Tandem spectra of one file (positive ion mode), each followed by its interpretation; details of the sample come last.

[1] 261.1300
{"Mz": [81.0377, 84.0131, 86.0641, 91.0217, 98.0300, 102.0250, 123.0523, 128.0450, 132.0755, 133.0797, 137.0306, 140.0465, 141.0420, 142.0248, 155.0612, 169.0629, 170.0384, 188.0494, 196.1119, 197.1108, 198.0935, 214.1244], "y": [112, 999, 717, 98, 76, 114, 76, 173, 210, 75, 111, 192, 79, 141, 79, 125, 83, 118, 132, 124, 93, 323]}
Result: Formula: undetermined. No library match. Retention time: 0.8 min.

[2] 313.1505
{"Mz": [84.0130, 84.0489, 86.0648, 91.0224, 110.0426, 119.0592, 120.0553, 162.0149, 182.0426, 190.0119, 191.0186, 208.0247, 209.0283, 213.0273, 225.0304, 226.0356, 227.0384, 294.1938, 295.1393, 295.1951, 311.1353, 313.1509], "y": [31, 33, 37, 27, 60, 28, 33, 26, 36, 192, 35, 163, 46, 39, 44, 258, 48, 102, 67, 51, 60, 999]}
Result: Mass differences fit H2O to 295.1393. By mass alone: 120.0553 C6H6N3+. Formula: undetermined. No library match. Retention time: 2.5 min.

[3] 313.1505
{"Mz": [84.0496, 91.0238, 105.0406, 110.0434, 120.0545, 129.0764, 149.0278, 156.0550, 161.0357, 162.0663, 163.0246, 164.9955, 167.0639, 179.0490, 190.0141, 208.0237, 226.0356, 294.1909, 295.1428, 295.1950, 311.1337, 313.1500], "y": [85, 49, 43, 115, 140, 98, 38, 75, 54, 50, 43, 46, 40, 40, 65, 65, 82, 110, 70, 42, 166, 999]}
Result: Formula: undetermined. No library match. Retention time: 2.5 min.

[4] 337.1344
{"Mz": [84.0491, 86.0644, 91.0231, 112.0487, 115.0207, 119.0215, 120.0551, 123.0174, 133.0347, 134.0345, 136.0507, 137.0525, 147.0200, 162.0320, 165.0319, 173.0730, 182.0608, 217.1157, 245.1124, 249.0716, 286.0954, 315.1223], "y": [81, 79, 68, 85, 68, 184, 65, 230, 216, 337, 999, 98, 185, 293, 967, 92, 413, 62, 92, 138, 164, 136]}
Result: By mass alone: 120.0551 C6H6N3+. Formula: undetermined. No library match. Retention time: 2.3 min.

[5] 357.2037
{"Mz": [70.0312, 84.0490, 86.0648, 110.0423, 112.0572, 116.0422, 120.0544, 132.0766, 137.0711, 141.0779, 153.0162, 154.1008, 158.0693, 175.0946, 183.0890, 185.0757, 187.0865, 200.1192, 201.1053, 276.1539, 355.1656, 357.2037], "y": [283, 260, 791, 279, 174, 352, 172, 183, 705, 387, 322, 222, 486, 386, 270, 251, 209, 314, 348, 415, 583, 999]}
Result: By mass alone: 137.0711 C7H9N2O+. Formula: undetermined. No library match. Retention time: 2.7 min.

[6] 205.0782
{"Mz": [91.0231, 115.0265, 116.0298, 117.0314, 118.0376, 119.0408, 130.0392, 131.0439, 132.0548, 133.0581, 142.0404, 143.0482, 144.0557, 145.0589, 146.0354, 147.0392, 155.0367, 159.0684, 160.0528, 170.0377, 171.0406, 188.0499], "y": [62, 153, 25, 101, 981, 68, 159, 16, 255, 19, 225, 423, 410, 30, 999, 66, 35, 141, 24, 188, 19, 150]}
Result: Formula: undetermined. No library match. Retention time: 1.0 min.

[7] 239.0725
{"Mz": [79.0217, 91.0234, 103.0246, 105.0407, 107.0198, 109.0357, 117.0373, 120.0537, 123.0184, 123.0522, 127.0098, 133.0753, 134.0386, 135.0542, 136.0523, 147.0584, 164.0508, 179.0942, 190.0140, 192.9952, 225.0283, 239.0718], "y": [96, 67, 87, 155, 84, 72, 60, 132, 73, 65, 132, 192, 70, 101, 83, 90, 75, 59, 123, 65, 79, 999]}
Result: Formula: undetermined. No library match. Retention time: 2.8 min.

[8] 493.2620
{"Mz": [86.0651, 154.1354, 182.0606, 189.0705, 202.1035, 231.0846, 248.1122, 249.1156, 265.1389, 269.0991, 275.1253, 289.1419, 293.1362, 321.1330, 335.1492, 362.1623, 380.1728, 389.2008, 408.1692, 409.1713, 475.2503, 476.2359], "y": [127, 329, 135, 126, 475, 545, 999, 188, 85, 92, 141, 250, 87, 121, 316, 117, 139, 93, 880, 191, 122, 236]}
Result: Mass differences fit NH3 to 476.2359, H2O to 475.2503. Formula: undetermined. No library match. Retention time: 2.9 min.

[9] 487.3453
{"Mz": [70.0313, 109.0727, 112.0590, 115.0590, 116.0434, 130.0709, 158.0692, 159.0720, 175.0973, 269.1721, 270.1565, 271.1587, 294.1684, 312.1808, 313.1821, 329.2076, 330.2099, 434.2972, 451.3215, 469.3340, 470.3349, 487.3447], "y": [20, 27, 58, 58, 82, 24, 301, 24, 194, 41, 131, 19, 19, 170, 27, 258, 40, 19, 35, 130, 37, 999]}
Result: Mass differences fit H2O to 469.3340, 2 H2O to 451.3215. Formula: undetermined. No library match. Retention time: 3.5 min.

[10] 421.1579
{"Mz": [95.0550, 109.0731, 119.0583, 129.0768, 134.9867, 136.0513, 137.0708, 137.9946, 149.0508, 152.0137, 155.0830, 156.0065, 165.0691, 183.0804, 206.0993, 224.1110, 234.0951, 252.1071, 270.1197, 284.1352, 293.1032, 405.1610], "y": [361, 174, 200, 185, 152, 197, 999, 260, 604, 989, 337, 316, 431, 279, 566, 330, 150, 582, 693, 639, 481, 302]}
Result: Candidate ion formulas, none certain: C21H23F2N2O5+ 0.16. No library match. Retention time: 2.5 min.

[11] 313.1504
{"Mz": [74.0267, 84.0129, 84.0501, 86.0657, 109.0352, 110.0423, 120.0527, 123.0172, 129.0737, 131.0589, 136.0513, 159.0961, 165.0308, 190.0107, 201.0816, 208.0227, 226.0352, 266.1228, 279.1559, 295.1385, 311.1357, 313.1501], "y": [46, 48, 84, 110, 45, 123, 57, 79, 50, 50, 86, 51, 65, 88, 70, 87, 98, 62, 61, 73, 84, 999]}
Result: Mass differences fit H2O to 295.1385. Formula: undetermined. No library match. Retention time: 2.4 min.

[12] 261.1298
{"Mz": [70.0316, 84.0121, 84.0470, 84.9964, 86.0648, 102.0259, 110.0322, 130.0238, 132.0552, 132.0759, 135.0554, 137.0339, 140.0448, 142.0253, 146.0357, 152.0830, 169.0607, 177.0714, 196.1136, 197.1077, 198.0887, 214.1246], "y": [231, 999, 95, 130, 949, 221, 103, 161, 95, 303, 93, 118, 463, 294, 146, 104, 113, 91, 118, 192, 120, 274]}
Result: By mass alone: 140.0448 C5H6N3O2+. Formula: undetermined. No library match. Retention time: 0.7 min.

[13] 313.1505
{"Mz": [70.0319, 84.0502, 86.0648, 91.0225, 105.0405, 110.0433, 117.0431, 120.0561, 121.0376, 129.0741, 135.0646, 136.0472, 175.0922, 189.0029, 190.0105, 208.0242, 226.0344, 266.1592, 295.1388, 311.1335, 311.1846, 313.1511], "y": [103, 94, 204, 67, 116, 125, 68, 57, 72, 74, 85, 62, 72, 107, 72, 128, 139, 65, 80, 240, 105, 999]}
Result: Mass differences fit H2O to 295.1388. Formula: undetermined. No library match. Retention time: 2.4 min.

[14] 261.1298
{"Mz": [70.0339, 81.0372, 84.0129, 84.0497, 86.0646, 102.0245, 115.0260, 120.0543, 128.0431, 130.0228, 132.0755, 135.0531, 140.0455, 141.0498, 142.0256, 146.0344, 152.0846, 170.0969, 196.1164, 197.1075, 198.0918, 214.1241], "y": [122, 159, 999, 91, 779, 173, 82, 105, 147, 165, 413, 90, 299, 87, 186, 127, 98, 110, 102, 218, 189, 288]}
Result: Formula: undetermined. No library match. Retention time: 0.8 min.

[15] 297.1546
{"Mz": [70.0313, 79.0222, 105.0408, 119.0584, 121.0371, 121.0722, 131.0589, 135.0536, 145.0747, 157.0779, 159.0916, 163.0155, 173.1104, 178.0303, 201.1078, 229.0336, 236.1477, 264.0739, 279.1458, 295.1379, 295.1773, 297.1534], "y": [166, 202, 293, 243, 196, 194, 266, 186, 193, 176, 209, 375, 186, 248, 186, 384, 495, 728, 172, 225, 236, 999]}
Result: By mass alone: 159.0916 C10H11N2+. Formula: undetermined. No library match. Retention time: 3.2 min.

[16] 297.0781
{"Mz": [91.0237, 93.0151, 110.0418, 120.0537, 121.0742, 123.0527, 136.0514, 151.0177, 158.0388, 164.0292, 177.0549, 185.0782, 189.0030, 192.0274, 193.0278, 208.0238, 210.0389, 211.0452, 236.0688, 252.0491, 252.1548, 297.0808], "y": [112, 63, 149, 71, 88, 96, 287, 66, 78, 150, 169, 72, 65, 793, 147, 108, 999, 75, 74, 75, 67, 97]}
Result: Formula: undetermined. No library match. Retention time: 1.9 min.

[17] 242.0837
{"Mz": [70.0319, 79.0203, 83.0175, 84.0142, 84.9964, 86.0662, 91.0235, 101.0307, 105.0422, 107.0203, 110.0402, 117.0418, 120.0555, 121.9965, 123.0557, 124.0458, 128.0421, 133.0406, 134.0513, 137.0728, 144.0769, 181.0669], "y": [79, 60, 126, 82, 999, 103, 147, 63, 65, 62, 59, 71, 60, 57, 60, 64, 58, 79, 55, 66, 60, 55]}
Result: Formula: undetermined. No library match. Retention time: 0.7 min.

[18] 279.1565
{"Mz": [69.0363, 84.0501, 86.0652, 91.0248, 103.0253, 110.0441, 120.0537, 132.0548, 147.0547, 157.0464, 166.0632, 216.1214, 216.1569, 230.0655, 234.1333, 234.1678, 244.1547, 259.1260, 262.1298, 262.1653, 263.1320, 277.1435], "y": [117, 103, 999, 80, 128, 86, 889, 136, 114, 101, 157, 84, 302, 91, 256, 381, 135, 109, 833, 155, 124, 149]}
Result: Mass differences fit NH3 to 262.1298, CH3NO to 234.1333. By mass alone: 132.0548 C7H6N3+. Formula: undetermined. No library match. Retention time: 2.6 min.

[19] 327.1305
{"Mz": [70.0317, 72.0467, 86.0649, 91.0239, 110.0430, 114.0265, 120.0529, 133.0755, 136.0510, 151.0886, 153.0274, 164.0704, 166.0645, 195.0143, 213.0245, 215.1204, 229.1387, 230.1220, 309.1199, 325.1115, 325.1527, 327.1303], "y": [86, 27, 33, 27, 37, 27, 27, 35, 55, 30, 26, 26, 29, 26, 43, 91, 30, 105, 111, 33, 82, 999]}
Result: Mass differences fit H2O to 309.1199. By mass alone: 133.0755 C8H9N2+. Formula: undetermined. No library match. Retention time: 2.5 min.

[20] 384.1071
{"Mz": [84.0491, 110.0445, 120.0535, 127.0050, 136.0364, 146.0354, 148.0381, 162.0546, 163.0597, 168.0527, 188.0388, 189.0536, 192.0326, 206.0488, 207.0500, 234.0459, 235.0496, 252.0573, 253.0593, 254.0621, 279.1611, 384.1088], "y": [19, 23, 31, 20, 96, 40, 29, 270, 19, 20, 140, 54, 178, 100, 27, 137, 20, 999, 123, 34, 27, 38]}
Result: Formula: undetermined. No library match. Retention time: 0.8 min.

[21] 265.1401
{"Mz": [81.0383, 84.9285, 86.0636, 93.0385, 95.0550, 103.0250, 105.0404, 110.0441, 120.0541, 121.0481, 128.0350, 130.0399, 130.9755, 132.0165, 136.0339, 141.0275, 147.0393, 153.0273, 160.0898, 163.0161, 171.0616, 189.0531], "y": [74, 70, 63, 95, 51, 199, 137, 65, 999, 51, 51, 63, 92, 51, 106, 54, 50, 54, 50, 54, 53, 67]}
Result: By mass alone: 130.0399 C7H4N3+. Formula: undetermined. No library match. Retention time: 1.7 min.

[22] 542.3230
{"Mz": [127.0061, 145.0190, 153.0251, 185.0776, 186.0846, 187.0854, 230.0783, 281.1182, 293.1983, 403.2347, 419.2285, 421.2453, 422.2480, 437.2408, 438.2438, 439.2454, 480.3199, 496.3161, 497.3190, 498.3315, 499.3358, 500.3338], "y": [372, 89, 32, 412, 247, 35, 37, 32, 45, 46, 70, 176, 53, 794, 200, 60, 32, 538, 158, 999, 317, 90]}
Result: Mass differences fit CO2 to 498.3315, CH2O2 to 496.3161. Formula: undetermined. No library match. Retention time: 3.4 min.

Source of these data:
Organism: Atheniella aurantiidisca
Acquired on: impact HD
Extract: methanol
Material: mushroom fruiting body tissue
Setting: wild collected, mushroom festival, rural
Project: Mount Pisgah Mushrooms 2019 Samples
